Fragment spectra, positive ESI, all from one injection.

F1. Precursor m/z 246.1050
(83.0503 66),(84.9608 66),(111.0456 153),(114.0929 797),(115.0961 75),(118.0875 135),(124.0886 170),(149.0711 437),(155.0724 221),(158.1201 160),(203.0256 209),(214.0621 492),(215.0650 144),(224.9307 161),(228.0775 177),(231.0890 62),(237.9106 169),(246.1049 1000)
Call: Not annotated. Elutes at 1.3 min.

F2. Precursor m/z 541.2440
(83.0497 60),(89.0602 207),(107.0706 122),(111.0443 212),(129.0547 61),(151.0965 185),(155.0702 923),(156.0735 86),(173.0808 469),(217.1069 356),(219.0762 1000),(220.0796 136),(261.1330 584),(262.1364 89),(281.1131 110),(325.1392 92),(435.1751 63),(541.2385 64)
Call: Fragments with one fitting formula: 107.0706 C4H11O3+, 89.0602 C4H9O2+. Elutes at 4.1 min.

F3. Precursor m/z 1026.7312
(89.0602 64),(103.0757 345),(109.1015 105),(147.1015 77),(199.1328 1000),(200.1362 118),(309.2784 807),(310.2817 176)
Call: Fragments with one fitting formula: 109.1015 C8H13+, 89.0602 C4H9O2+. Elutes at 9.0 min.

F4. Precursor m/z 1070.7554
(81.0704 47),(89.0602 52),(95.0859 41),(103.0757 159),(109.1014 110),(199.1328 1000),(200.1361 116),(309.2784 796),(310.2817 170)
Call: Fragments with one fitting formula: 109.1014 C8H13+, 89.0602 C4H9O2+. Elutes at 9.0 min.

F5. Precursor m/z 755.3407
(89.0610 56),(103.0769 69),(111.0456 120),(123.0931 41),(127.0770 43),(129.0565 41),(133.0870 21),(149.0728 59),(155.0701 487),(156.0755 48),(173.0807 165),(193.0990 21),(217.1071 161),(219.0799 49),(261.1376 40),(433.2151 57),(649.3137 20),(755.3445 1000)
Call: Fragments with one fitting formula: 127.0770 C7H11O2+, 123.0931 C7H11N2+, 111.0456 C6H7O2+, 103.0769 C5H11O2+, 89.0610 C4H9O2+. Elutes at 5.3 min.

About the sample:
Sample origin: Homo sapiens
Acquired on: Q Exactive
Study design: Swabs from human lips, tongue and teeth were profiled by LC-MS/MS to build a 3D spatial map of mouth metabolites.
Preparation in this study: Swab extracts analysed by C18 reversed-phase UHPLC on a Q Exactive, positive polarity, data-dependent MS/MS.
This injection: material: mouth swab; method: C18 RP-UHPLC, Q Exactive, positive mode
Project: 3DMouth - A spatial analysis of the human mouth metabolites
Keywords: Human, Swab, Mouth, Teeth
Accession: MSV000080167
